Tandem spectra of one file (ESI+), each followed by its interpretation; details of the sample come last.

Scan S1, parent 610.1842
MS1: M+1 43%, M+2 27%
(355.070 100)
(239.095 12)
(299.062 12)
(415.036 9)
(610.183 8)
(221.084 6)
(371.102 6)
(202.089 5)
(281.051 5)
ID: Reads as siloxane background ion. Confidence 0.95. tR 179 s. Collision energy 23.

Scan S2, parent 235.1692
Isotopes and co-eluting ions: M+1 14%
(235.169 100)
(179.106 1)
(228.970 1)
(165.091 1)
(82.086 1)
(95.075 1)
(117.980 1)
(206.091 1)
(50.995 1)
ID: Best ion formula, uncertain: C15H23O2+. tR 180 s. Collision energy 23.

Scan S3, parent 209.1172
(209.117 100) = C12H17O3+ precursor
(135.080 61) = C9H11O+
(202.066 6)
(125.096 5) = C8H13O+
(191.180 4)
(149.023 4)
(153.127 4) = C10H17O+
(62.912 3)
ID: C12H17O3+; most likely C12H16O3 as [M+H]+. No structure assigned. Confidence 0.75. The spectrum may be mixed. tR 181 s. Collision energy 23.

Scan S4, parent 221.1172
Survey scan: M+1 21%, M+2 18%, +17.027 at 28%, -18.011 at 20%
(221.117 100) = C13H17O3+ precursor
(90.977 4)
(165.054 3) = C9H9O3+
(175.112 2) = C12H15O+
ID: Composition C13H17O3+; not identified further. Confidence 0.91. tR 181 s. Collision energy 23.
Ranked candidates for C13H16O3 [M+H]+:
  CC1(C)CCc2cc(CC(=O)O)ccc2O1 13%
  Cc1cc(=O)c(O)c(O)c2c1CC(C)CC2 4%
  other 83%

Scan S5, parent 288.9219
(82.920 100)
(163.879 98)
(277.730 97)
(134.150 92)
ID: Reads as inorganic or metal-containing ion. Confidence 0.65. tR 181 s. Collision energy 23.

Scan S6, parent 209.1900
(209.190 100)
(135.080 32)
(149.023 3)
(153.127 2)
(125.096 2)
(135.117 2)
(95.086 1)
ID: C14H25O+; most likely C14H24O as [M+H]+. No structure assigned. The spectrum may be mixed. tR 181 s. Collision energy 23.

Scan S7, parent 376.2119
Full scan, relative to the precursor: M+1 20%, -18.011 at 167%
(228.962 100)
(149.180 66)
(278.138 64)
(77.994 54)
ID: Best ion formula, uncertain: C21H30NO5+. This ion alone may not settle the call. Much of the strong signal is not assigned to this ion. tR 182 s. Collision energy 23.

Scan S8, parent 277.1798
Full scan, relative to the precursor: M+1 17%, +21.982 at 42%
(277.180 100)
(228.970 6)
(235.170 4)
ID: Best ion formula, uncertain: C17H25O3+. A better scan would help confirm this. tR 183 s. Collision energy 23.

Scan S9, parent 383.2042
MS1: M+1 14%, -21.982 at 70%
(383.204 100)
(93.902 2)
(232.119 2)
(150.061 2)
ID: Best ion formula, uncertain: C18H32NaO7+. A better scan would help confirm this. tR 184 s. Collision energy 23.

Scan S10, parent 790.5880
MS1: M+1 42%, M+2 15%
(117.091 100) = C6H13O2+
(202.078 71) = C16H10+•
(175.133 64) = C9H19O3+
(233.175 40) = C12H25O4+
(228.963 25)
(115.075 21) = C6H11O2+
(128.958 12)
(371.347 12)
(82.945 12)
(188.868 11)
(203.085 11) = C16H11+
(105.874 10)
ID: Best ion formula, uncertain: C39H84NO14+. Confidence 0.72. tR 185 s. Collision energy 23.
Ranked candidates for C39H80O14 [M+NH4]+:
  CC(O)COC(C)COC(C)COC(C)COC(C)COC(C)COC(C)COC(C)COC(C)COC(C)COC(C)COC(C)COC(C)CO 48%
  other 52%

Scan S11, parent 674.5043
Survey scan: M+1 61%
(202.078 100) = C16H10+•
(117.091 41) = C6H13O2+
(175.133 20) = C9H19O3+
(80.948 20)
(572.498 20)
(89.060 18) = C4H9O2+
(78.098 17)
(261.916 17)
(561.717 17)
(411.004 15)
ID: [M+NH4]+ of C33H68O12; best candidate, uncertain: PPG (11), CC(O)COC(C)COC(C)COC(C)COC(C)COC(C)COC(C)COC(C)COC(C)COC(C)COC(C)CO. Likely class: Organooxygen compounds. A better scan would help confirm this. Confidence 0.66. tR 185 s. Collision energy 23.
Ranked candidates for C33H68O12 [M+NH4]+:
  PPG (11), CC(O)COC(C)COC(C)COC(C)COC(C)COC(C)COC(C)COC(C)COC(C)COC(C)COC(C)CO 66%
  other 34%

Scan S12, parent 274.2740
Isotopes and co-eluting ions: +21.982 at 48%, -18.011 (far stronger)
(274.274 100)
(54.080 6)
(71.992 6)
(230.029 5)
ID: Best ion formula, uncertain: C16H36NO2+. tR 187 s. Collision energy 23.

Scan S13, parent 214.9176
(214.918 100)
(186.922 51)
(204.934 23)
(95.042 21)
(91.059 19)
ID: Reads as inorganic or metal-containing ion. A better scan would help confirm this. Confidence 0.78. tR 187 s. Collision energy 23.

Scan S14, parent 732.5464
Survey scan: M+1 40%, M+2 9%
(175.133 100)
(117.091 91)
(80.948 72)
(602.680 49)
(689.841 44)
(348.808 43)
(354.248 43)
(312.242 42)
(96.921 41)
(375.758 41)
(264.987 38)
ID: Best ion formula, uncertain: C36H78NO13+. A better scan would help confirm this. tR 187 s. Collision energy 23.

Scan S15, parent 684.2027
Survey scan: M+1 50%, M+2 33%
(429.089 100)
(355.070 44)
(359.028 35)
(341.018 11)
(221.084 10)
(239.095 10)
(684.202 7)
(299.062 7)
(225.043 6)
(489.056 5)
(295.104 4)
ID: Reads as siloxane background ion. Confidence 0.95. tR 188 s. Collision energy 23.

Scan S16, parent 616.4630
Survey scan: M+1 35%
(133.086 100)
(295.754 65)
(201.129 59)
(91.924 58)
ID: Composition C30H66NO11+; not identified further. A better scan would help confirm this. tR 188 s. Collision energy 23.

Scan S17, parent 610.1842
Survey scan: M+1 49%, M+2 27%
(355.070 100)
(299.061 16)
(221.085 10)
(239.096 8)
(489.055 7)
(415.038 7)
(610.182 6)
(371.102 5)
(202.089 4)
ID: Reads as siloxane background ion. Confidence 0.95. tR 190 s. Collision energy 23.

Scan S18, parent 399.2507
(199.073 100) = C6H16O5P+
(299.162 63) = C12H28O6P+
(399.249 28) = C18H40O7P+ precursor
(360.093 26)
(206.800 25)
(289.181 24)
(235.191 23) = C12H27O4+
(58.031 23)
(225.977 23)
ID: [M+H]+ of C18H39O7P; best candidate, uncertain: Tri(butoxyethyl)phosphate, CCCCOCCOP(=O)(OCCOCCCC)OCCOCCCC. Confidence 0.53. The spectrum may be mixed. tR 190 s. Collision energy 23.
Ranked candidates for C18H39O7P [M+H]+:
  Tri(butoxyethyl)phosphate, CCCCOCCOP(=O)(OCCOCCCC)OCCOCCCC 65%
  tris[1-(2-methylpropoxy)ethyl] phosphate, CC(C)COC(C)OP(=O)(OC(C)OCC(C)C)OC(C)OCC(C)C 5%
  tris(1-propoxypropyl) phosphate, CCCOC(CC)OP(=O)(OC(CC)OCCC)OC(CC)OCCC 4%
  other 26%

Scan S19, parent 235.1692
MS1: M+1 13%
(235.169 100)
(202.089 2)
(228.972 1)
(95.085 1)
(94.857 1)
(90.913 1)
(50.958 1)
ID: Best ion formula, uncertain: C15H23O2+. A better scan would help confirm this. tR 190 s. Collision energy 23.

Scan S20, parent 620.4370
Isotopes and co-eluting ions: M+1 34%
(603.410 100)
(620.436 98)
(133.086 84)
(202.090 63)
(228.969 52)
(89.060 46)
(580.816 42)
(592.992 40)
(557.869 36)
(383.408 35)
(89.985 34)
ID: Composition C32H62NO10+; not identified further. A better scan would help confirm this. tR 191 s. Collision energy 23.

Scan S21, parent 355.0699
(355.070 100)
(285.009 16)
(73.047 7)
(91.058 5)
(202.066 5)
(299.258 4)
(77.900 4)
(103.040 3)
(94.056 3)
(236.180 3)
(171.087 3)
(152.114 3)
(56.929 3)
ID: Reads as siloxane background ion. A better scan would help confirm this. Confidence 0.93. tR 191 s. Collision energy 23.

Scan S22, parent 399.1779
(399.178 100) = C21H28NaO6+ precursor
(199.073 9) = C11H12NaO2+
(299.161 8) = C17H24NaO3+
(184.021 4)
(101.096 3) = C6H13O+
ID: Best ion formula, uncertain: C21H28NaO6+. Confidence 0.62. The spectrum may be mixed. tR 191 s. Collision energy 23.

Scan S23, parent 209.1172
(209.117 100) = C12H17O3+ precursor
(135.080 67) = C9H11O+
(149.023 7)
(87.912 4)
(184.123 3)
ID: Best ion formula, uncertain: C12H17O3+. Confidence 0.74. The spectrum may be mixed. tR 191 s. Collision energy 23.

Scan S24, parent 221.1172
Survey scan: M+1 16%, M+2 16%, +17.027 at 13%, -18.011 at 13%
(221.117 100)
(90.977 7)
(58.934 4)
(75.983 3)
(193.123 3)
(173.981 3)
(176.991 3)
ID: Best ion formula, uncertain: C13H17O3+. A better scan would help confirm this. tR 192 s. Collision energy 23.

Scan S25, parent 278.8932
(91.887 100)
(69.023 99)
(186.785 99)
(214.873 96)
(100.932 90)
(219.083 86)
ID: Reads as inorganic or metal-containing ion. Confidence 0.65. The spectrum may be mixed. tR 192 s. Collision energy 23.

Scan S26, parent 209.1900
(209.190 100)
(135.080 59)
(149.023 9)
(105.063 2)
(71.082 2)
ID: Best ion formula, uncertain: C14H25O+. A better scan would help confirm this. The spectrum may be mixed. tR 192 s. Collision energy 23.

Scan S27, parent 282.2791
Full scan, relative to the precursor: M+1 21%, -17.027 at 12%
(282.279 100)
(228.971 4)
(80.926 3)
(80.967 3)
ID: Best ion formula, uncertain: C18H36NO+. tR 194 s. Collision energy 23.

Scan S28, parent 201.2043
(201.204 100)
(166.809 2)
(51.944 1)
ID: Best ion formula, uncertain: C12H26NO+. What was isolated is the M+1 isotope of that ion. tR 195 s. Collision energy 23.

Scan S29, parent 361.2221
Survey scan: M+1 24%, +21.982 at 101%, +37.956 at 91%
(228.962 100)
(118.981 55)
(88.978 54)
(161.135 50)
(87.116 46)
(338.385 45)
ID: Best ion formula, uncertain: C18H33O7+. A better scan would help confirm this. Much of the strong signal is not assigned to this ion. tR 195 s. Collision energy 23.

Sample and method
Source: Homo sapiens
MS platform: Thermo Orbitrap Exploris 240
This injection: time: 24 hours post infection; material: cultured fibroblast cells; treatment: HCMV infection (TB40/E-GFP); strain: HFF-hTERT fibroblasts; sample source: Primary human fibroblast cells (HFF)
Data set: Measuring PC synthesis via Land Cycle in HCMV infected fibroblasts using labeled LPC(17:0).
